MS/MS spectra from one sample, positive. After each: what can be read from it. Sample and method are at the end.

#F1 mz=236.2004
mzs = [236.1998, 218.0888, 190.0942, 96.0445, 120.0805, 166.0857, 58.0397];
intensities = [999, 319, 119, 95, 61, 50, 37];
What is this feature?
Ion formula probably C15H26NO+. The call may need more than this one scan. Retention time: 4095 s.

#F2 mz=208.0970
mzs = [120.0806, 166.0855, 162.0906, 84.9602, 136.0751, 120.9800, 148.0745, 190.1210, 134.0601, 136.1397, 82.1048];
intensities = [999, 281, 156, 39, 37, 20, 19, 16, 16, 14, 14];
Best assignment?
[M+H]+ of C11H13NO3; best candidate, uncertain: N-acetylphenylalanine, CC(=O)NC(Cc1ccccc1)C(=O)O. Likely class: Carboxylic acids and derivatives. Estimated probability 0.61. Retention time: 4096 s.
Structure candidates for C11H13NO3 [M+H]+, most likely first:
- N-acetylphenylalanine, CC(=O)NC(Cc1ccccc1)C(=O)O 61%
- other 39%
Peaks:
- 120.0806 = C8H10N+ (loss of C3H4O3)
- 162.0906 = C10H12NO+ (loss of CH2O2)
- 166.0855 = C9H12NO2+ (loss of C2H2O)

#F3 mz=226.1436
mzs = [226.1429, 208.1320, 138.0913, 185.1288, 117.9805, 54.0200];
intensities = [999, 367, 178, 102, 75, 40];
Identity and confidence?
C12H20NO3+; most likely C12H19NO3 as [M+H]+. No structure assigned. Estimated probability 0.89. Retention time: 4098 s.
Peaks:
- 138.0913 = C8H12NO+ (loss of C4H8O2)
- 208.1320 = C12H18NO2+ (loss of H2O)
- 226.1429 = C12H20NO3+ (precursor)

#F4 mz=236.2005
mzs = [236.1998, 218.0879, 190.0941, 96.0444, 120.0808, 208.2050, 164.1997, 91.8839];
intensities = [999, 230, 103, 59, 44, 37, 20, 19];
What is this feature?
Ion formula probably C15H26NO+. The call may need more than this one scan. Retention time: 4099 s.

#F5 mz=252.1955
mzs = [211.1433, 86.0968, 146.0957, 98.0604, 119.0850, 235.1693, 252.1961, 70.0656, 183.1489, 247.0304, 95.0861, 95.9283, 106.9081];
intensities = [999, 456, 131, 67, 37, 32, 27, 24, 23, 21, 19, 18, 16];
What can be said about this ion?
The ion is C15H26NO2+. A better scan would help confirm this. Much of the strong signal is not assigned to this ion. Retention time: 4100 s.

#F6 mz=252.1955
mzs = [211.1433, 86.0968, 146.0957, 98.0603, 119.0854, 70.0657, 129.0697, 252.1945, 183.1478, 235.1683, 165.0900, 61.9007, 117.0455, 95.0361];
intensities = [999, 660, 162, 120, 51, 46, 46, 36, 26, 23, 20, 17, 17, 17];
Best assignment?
The ion is C15H26NO2+. Much of the strong signal is not assigned to this ion. Retention time: 4101 s.

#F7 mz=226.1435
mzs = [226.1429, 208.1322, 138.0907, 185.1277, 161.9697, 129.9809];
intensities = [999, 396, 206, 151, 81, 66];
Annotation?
C12H20NO3+; most likely C12H19NO3 as [M+H]+. No structure assigned. Estimated probability 0.84. Retention time: 4102 s.
Peaks:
- 138.0907 = C8H12NO+ (loss of C4H8O2)
- 208.1322 = C12H18NO2+ (loss of H2O)
- 226.1429 = C12H20NO3+ (precursor)

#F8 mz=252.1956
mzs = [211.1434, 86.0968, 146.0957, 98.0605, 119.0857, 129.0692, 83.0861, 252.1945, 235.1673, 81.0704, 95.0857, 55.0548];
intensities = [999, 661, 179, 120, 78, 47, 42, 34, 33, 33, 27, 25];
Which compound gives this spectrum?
The ion is C15H26NO2+. Much of the strong signal is not assigned to this ion. Retention time: 4103 s.

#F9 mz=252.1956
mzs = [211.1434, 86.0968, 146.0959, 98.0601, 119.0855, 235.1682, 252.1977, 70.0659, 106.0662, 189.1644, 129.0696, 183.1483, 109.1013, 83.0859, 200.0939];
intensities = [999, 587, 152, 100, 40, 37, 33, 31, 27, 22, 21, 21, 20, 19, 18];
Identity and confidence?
The ion is C15H26NO2+. Much of the strong signal is not assigned to this ion. Retention time: 4104 s.

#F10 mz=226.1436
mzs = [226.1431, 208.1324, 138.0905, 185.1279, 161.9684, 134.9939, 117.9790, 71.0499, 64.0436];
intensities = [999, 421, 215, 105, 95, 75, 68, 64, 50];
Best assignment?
C12H20NO3+; most likely C12H19NO3 as [M+H]+. No structure assigned. A better scan would help confirm this. Estimated probability 0.78. Retention time: 4104 s.
Peaks:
- 71.0499 = C4H7O+
- 138.0905 = C8H12NO+ (loss of C4H8O2)
- 208.1324 = C12H18NO2+ (loss of H2O)
- 226.1431 = C12H20NO3+ (precursor)

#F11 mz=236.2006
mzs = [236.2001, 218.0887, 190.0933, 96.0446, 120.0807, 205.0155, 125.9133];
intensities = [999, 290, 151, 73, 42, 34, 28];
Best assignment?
Ion formula probably C15H26NO+. The call may need more than this one scan. Retention time: 4105 s.

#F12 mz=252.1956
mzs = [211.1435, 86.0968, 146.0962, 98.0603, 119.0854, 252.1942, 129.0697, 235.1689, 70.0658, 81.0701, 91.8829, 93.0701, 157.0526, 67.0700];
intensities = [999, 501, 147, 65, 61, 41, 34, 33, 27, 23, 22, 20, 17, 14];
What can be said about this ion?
Ion formula probably C15H26NO2+. Much of the strong signal is not assigned to this ion. Retention time: 4105 s.

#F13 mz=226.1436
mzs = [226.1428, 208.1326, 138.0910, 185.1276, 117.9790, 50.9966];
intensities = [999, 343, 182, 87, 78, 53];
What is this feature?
C12H20NO3+; most likely C12H19NO3 as [M+H]+. No structure assigned. Estimated probability 0.88. Retention time: 4105 s.
Structure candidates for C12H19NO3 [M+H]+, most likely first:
- 1-amino-2-(2,6-dimethoxy-4-methylphenyl)propan-2-ol, COc1cc(C)cc(OC)c1C(C)(O)CN 4%
- CC12CCC(C(=O)N(CCO)C1=O)C2(C)C 4%
- CC1CC(=O)C2C(CCN3CCC(O)C23)O1 (in silico) 3%
- other 89%
Peaks:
- 138.0910 = C8H12NO+ (loss of C4H8O2)
- 208.1326 = C12H18NO2+ (loss of H2O)
- 226.1428 = C12H20NO3+ (precursor)

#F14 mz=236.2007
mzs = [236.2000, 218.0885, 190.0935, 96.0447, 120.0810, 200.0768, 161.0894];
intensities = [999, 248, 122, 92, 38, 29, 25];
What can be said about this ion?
Ion formula probably C15H26NO+. The call may need more than this one scan. Retention time: 4106 s.

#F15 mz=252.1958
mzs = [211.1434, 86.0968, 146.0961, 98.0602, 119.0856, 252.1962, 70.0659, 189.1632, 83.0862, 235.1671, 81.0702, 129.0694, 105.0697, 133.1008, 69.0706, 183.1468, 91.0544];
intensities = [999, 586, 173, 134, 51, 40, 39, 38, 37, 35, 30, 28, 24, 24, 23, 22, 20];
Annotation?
The ion is C15H26NO2+. Much of the strong signal is not assigned to this ion. Retention time: 4106 s.

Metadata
Sample origin: Streptomyces coelicolor
Instrument: Diones UltiMate 3000
Preparation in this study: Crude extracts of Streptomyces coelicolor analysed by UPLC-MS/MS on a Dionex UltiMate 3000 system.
Dataset: Streptomyces data August 2019
Tags: Streptomyces
